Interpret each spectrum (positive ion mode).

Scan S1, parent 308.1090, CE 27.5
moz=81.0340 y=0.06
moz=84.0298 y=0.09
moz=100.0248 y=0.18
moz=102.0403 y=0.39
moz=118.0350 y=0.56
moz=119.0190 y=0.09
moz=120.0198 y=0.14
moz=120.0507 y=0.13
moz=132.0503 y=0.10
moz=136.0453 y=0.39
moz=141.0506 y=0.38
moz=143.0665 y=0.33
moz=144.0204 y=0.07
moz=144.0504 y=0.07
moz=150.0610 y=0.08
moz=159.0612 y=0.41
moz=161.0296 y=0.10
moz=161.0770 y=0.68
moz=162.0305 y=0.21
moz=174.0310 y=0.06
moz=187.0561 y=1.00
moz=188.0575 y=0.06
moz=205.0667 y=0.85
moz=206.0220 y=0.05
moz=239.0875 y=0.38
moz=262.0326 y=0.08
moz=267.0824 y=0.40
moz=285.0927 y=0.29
By mass alone: 81.0340 C5H5O+. Formula candidates: C16H16F2NO3+, score 0.20. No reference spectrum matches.

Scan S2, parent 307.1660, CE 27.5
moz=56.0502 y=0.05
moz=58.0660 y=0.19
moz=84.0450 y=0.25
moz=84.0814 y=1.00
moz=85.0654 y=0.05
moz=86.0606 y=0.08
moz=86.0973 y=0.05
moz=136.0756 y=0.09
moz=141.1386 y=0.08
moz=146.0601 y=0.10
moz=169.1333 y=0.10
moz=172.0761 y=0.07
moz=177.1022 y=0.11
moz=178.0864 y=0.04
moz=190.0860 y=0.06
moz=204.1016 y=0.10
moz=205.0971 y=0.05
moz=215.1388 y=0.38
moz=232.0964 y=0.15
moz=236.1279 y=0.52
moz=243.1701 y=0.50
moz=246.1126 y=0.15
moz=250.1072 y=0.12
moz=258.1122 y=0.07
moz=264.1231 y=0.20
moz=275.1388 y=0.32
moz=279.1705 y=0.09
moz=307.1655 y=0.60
Formula candidates: C16H23N2O4+, score 0.87. The first would be C16H22N2O4 as [M+H]+. If C16H23N2O4+: peaks explained: 279.1705 C15H23N2O3+, 275.1388 C15H19N2O3+, 264.1231 C14H18NO4+, 258.1122 C15H16NO3+, 250.1072 C13H16NO4+, 246.1126 C14H16NO3+, 236.1279 C13H18NO3+, 232.0964 C13H14NO3+, 215.1388 C10H19N2O3+, 205.0971 C11H13N2O2+, 204.1016 C12H14NO2+, 190.0860 C11H12NO2+, 178.0864 C10H12NO2+, 177.1022 C10H13N2O+, 172.0761 C11H10NO+, 169.1333 C9H17N2O+, 146.0601 C9H8NO+, 141.1386 C8H17N2+, 136.0756 C8H10NO+, 86.0973 C5H12N+, 86.0606 C4H8NO+, 85.0654 C5H9O+, 84.0814 C5H10N+, 84.0450 C4H6NO+, 58.0660 C3H8N+, 56.0502 C3H6N+. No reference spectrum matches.

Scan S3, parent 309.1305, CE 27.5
moz=56.9656 y=0.04
moz=67.0549 y=0.03 ann=C5H7+
moz=69.0342 y=0.04 ann=C4H5O+
moz=81.0341 y=0.03 ann=C5H5O+
moz=83.0499 y=0.02 ann=C5H7O+
moz=85.0289 y=0.03 ann=C4H5O2+
moz=91.0547 y=0.03 ann=C7H7+
moz=98.9756 y=0.08
moz=105.0702 y=0.03 ann=C8H9+
moz=109.0286 y=0.03 ann=C6H5O2+
moz=109.1015 y=0.03 ann=C8H13+
moz=110.9757 y=0.02
moz=116.9860 y=0.04
moz=128.9864 y=0.03
moz=147.0440 y=0.06 ann=C9H7O2+
moz=153.0181 y=0.10 ann=C7H5O4+
moz=191.0818 y=0.04
moz=195.0291 y=0.03
moz=217.0494 y=0.09
moz=219.0180 y=0.03
moz=219.0625 y=0.05 ann=C10H12NaO4+ loss of C4H10O2
moz=221.0438 y=0.04
moz=234.0860 y=0.25 ann=C11H15NaO4+•
moz=237.0269 y=0.05
moz=245.0451 y=0.04
moz=277.0861 y=0.03
moz=291.0494 y=0.05
moz=309.1308 y=1.00 ann=precursor
Tentative composition C14H22NaO6+.
Possible structures for C14H22O6 [M+Na]+ (probability): COc1cc(CCCO)cc(OC)c1OC(CO)CO (0.13); something else (0.87)

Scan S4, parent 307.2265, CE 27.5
moz=55.0187 y=0.27 ann=C3H3O+
moz=55.0550 y=0.38 ann=C4H7+
moz=67.0550 y=0.47 ann=C5H7+
moz=69.0706 y=0.23 ann=C5H9+
moz=79.0548 y=0.64 ann=C6H7+
moz=81.0705 y=0.43 ann=C6H9+
moz=83.0861 y=0.17 ann=C6H11+
moz=91.0547 y=0.45 ann=C7H7+
moz=93.0704 y=0.47 ann=C7H9+
moz=95.0496 y=0.14 ann=C6H7O+
moz=95.0860 y=0.25 ann=C7H11+
moz=97.0652 y=0.37 ann=C6H9O+
moz=97.1016 y=0.28 ann=C7H13+
moz=105.0702 y=0.45 ann=C8H9+
moz=107.0494 y=0.21 ann=C7H7O+
moz=107.0858 y=1.00 ann=C8H11+
moz=119.0857 y=0.24 ann=C9H11+
moz=121.1014 y=0.17 ann=C9H13+
moz=125.0962 y=0.32 ann=C8H13O+
moz=131.0855 y=0.16 ann=C10H11+
moz=133.1012 y=0.23 ann=C10H13+
moz=135.0804 y=0.14 ann=C9H11O+
moz=145.1011 y=0.22 ann=C11H13+
moz=147.1168 y=0.15 ann=C11H15+
moz=149.0960 y=0.33 ann=C10H13O+
moz=203.1274 y=0.20
moz=275.2003 y=0.91 ann=C18H27O2+ loss of CH4O
moz=307.2264 y=0.18 ann=precursor
A weak lead: FA 18:4;O methyl ester, C19H30O3, [M+H]+.

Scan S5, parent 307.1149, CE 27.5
moz=177.0550 y=0.02
moz=202.0598 y=0.30 ann=C10H11NaO3+•
moz=205.0499 y=0.02
moz=233.0443 y=0.03
moz=275.0886 y=0.58 ann=C13H16NaO5+ loss of CH4O
moz=276.0922 y=0.03
moz=307.1146 y=1.00 ann=precursor
Likely formula C14H20O6 ([M+Na]+, ion C14H20NaO6+).

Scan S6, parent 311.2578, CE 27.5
moz=55.0551 y=0.67 ann=C4H7+
moz=57.0343 y=0.30 ann=C3H5O+
moz=57.0707 y=0.33 ann=C4H9+
moz=67.0550 y=0.12 ann=C5H7+
moz=69.0706 y=0.76 ann=C5H9+
moz=71.0863 y=0.17 ann=C5H11+
moz=79.0548 y=0.07 ann=C6H7+
moz=81.0705 y=0.17 ann=C6H9+
moz=83.0861 y=0.60 ann=C6H11+
moz=85.1017 y=0.08 ann=C6H13+
moz=93.0704 y=0.11 ann=C7H9+
moz=95.0859 y=0.13 ann=C7H11+
moz=97.0652 y=0.07 ann=C6H9O+
moz=97.1016 y=0.40 ann=C7H13+
moz=107.0857 y=0.05 ann=C8H11+
moz=109.1018 y=0.06 ann=C8H13+
moz=111.0807 y=0.03 ann=C7H11O+
moz=111.1171 y=0.13 ann=C8H15+
moz=121.1014 y=0.10 ann=C9H13+
moz=123.1170 y=0.03 ann=C9H15+
moz=125.1325 y=0.02
moz=135.0441 y=0.05
moz=135.1169 y=0.07 ann=C10H15+
moz=139.1116 y=0.02
moz=149.1324 y=0.03 ann=C11H17+
moz=209.1172 y=0.07
moz=237.1118 y=0.06
moz=311.2576 y=1.00 ann=precursor
A weak lead: MG 16:1, C19H36O4, [M+H-H2O]+.

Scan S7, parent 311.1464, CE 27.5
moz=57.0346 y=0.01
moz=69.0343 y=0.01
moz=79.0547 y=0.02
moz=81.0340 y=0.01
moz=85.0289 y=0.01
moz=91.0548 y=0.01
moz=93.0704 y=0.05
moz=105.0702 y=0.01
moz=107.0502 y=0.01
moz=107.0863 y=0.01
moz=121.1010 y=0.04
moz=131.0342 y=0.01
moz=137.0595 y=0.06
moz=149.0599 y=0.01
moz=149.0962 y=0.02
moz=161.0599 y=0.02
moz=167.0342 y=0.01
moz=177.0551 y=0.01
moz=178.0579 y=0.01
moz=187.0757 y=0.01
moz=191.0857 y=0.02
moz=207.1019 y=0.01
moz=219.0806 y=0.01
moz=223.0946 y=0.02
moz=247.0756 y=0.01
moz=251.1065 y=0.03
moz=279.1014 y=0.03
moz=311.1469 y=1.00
By mass alone: 149.0962 C10H13O+, 131.0342 C5H7O4+, 121.1010 C9H13+, 107.0863 C8H11+, 105.0702 C8H9+, 93.0704 C7H9+, 91.0548 C7H7+, 85.0289 C4H5O2+, 81.0340 C5H5O+, 79.0547 C6H7+. Often a marker: 91.0548 (benzyl or tropylium); isomers are possible. No formula scored well. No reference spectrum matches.

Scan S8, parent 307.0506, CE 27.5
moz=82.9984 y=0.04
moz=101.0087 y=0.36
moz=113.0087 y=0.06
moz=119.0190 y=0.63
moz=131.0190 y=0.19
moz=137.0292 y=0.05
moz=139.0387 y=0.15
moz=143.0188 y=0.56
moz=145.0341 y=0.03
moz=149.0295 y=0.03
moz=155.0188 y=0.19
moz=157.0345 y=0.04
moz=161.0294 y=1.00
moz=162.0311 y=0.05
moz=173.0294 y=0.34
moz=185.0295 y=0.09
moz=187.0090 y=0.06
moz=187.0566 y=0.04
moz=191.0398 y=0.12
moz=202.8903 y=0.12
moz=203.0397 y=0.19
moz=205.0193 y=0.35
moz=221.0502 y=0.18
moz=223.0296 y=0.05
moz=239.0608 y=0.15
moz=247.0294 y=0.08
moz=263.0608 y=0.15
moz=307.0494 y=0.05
Precursor loses CO2 to 263.0608, C3H2O3 to 221.0502, C6H8O6 to 131.0190. No formula scored well. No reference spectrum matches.

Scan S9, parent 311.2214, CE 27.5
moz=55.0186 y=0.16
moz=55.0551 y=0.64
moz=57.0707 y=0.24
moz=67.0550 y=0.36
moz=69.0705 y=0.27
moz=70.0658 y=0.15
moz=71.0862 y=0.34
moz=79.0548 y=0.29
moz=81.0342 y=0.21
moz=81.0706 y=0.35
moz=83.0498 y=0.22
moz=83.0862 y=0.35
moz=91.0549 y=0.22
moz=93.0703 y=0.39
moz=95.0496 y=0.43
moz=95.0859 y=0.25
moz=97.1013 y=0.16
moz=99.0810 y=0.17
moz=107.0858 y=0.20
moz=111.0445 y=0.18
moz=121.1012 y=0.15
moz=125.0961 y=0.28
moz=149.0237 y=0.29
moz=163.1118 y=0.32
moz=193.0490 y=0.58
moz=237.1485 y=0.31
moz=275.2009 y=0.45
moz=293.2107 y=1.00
Precursor loses H2O to 293.2107, 2 H2O to 275.2009. By mass alone: 163.1118 C11H15O+, 125.0961 C8H13O+, 121.1012 C9H13+, 111.0445 C6H7O2+, 107.0858 C8H11+, 99.0810 C6H11O+, 97.1013 C7H13+, 95.0859 C7H11+, 95.0496 C6H7O+, 93.0703 C7H9+, 91.0549 C7H7+, 83.0862 C6H11+, 83.0498 C5H7O+, 81.0706 C6H9+, 81.0342 C5H5O+, 79.0548 C6H7+, 71.0862 C5H11+, 70.0658 C4H8N+, 69.0705 C5H9+. Often a marker: 91.0549 (benzyl or tropylium); isomers are possible. No formula scored well. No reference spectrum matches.

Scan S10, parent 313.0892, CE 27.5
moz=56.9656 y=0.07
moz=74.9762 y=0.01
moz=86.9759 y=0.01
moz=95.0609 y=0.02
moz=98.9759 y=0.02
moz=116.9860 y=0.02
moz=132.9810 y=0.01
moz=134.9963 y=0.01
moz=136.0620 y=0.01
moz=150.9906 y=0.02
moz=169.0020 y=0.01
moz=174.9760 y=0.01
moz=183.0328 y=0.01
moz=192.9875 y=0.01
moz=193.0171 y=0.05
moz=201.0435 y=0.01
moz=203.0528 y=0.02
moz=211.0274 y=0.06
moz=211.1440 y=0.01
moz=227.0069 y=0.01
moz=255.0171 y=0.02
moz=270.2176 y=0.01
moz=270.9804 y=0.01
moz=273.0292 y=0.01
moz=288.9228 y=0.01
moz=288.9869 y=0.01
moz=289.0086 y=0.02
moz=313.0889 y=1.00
Reads as calcium adduct ion (CaC12H21N2O3S+).

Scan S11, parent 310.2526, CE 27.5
moz=55.0550 y=0.02 ann=C4H7+
moz=70.0659 y=0.10 ann=C4H8N+
moz=79.0550 y=0.03 ann=C6H7+
moz=81.0706 y=0.04 ann=C6H9+
moz=91.0548 y=0.04 ann=C7H7+
moz=93.0703 y=0.02 ann=C7H9+
moz=105.0701 y=0.05 ann=C8H9+
moz=117.0700 y=0.02 ann=C9H9+
moz=119.0857 y=0.06 ann=C9H11+
moz=122.0967 y=0.10 ann=C8H12N+
moz=129.0699 y=0.11 ann=C10H9+
moz=131.0855 y=0.05 ann=C10H11+
moz=137.1197 y=0.03
moz=142.0781 y=0.03 ann=C11H10+•
moz=143.0854 y=0.07 ann=C11H11+
moz=145.1011 y=0.04 ann=C11H13+
moz=157.1010 y=0.08 ann=C12H13+
moz=171.1167 y=0.03 ann=C13H15+
moz=173.1325 y=0.05 ann=C13H17+
moz=174.1274 y=0.03 ann=C12H16N+
moz=186.1274 y=0.06 ann=C13H16N+
moz=199.1485 y=0.03 ann=C15H19+
moz=212.1434 y=0.04 ann=C15H18N+ loss of C7H14
moz=226.1586 y=0.04 ann=C16H20N+ loss of C6H12
moz=240.1744 y=0.05 ann=C17H22N+ loss of C5H10
moz=252.1747 y=0.04 ann=C18H22N+ loss of C4H10
moz=280.2058 y=0.04 ann=C20H26N+ loss of C2H6
moz=310.2526 y=1.00 ann=precursor
Tentative composition C22H32N+.

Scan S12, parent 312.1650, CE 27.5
moz=57.0344 y=0.16 ann=C3H5O+
moz=59.0500 y=0.19 ann=C3H7O+
moz=59.9781 y=0.09
moz=69.0342 y=0.38 ann=C4H5O+
moz=85.0290 y=0.63 ann=C4H5O2+
moz=87.0809 y=0.21 ann=C5H11O+
moz=91.0546 y=0.16 ann=C7H7+
moz=95.0497 y=0.12 ann=C6H7O+
moz=97.0289 y=0.17 ann=C5H5O2+
moz=101.0600 y=0.28 ann=C5H9O2+
moz=101.9549 y=0.10
moz=106.9156 y=0.11
moz=115.0756 y=0.87 ann=C6H11O2+
moz=127.0392 y=0.13 ann=C6H7O3+
moz=133.0287 y=0.21 ann=C8H5O2+
moz=133.0858 y=0.53 ann=C6H13O3+
moz=137.0596 y=0.19 ann=C8H9O2+
moz=145.0497 y=0.28 ann=C6H9O4+
moz=162.0551 y=0.34 ann=C9H8NO2+
moz=179.0343 y=0.17
moz=195.0777 y=0.11
moz=204.1022 y=0.51
moz=250.1076 y=1.00
moz=250.1324 y=0.12
moz=250.1408 y=0.09
moz=276.1235 y=0.15
Tentative composition C12H26NO8+. This spectrum alone may not be enough to confirm it.

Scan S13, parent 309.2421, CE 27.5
moz=55.0187 y=0.09 ann=C3H3O+
moz=55.0551 y=0.38 ann=C4H7+
moz=67.0550 y=0.57 ann=C5H7+
moz=69.0706 y=0.31 ann=C5H9+
moz=71.0863 y=0.18 ann=C5H11+
moz=79.0548 y=0.47 ann=C6H7+
moz=81.0705 y=0.64 ann=C6H9+
moz=83.0497 y=0.16 ann=C5H7O+
moz=83.0861 y=0.15 ann=C6H11+
moz=91.0547 y=0.36 ann=C7H7+
moz=93.0703 y=0.60 ann=C7H9+
moz=95.0496 y=0.29 ann=C6H7O+
moz=95.0860 y=0.43 ann=C7H11+
moz=97.0652 y=0.14 ann=C6H9O+
moz=97.1015 y=0.09 ann=C7H13+
moz=99.0808 y=0.12 ann=C6H11O+
moz=105.0702 y=0.28 ann=C8H9+
moz=107.0858 y=0.25 ann=C8H11+
moz=109.1014 y=0.19 ann=C8H13+
moz=119.0858 y=0.18 ann=C9H11+
moz=121.1013 y=0.20 ann=C9H13+
moz=133.1011 y=0.22 ann=C10H13+
moz=135.1166 y=0.12 ann=C10H15+
moz=139.1115 y=0.10 ann=C9H15O+
moz=147.1168 y=0.15 ann=C11H15+
moz=151.1115 y=0.12 ann=C10H15O+
moz=277.2160 y=1.00 ann=C18H29O2+ loss of CH4O
moz=309.2425 y=0.27 ann=precursor
A weak lead: FA 18:3;O methyl ester, C19H32O3, [M+H]+.

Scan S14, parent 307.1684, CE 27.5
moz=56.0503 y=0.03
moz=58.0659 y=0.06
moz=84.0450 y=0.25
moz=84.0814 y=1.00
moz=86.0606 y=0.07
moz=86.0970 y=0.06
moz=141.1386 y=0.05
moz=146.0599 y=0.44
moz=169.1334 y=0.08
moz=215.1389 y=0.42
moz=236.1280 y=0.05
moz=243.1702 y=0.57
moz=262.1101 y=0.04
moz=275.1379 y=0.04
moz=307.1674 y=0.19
Formula candidates: C13H27N2O4S+, score 0.52. The first would be C13H26N2O4S as [M+H]+. If C13H27N2O4S+: fragments: 243.1702 C12H23N2O3+, 215.1389 C10H19N2O3+, 169.1334 C9H17N2O+, 146.0599 C9H8NO+, 141.1386 C8H17N2+, 86.0970 C5H12N+, 86.0606 C4H8NO+, 84.0814 C5H10N+, 84.0450 C4H6NO+, 58.0659 C3H8N+. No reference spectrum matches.

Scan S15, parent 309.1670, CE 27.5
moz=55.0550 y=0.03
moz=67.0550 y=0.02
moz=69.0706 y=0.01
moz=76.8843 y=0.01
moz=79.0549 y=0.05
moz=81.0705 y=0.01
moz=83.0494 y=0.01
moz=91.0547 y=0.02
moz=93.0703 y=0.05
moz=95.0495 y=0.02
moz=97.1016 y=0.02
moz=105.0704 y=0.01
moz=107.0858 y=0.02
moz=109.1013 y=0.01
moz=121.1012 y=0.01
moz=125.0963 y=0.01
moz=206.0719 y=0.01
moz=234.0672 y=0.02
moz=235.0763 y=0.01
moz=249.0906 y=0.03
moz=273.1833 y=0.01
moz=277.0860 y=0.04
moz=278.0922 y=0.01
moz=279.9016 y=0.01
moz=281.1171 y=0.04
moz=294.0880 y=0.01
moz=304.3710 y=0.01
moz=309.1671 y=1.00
By mass alone: 125.0963 C8H13O+, 121.1012 C9H13+, 109.1013 C8H13+, 107.0858 C8H11+, 105.0704 C8H9+, 97.1016 C7H13+, 95.0495 C6H7O+, 93.0703 C7H9+, 91.0547 C7H7+, 83.0494 C5H7O+, 81.0705 C6H9+, 79.0549 C6H7+, 69.0706 C5H9+. Often a marker: 91.0547 (benzyl or tropylium); isomers are possible. No formula scored well. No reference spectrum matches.

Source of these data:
Study organism: Stachyurus yunnanensis
Acquired on: Q Exactive
Study: Reference metabolome of Stachyurus yunnanensis, several tissues, redundant spectra removed
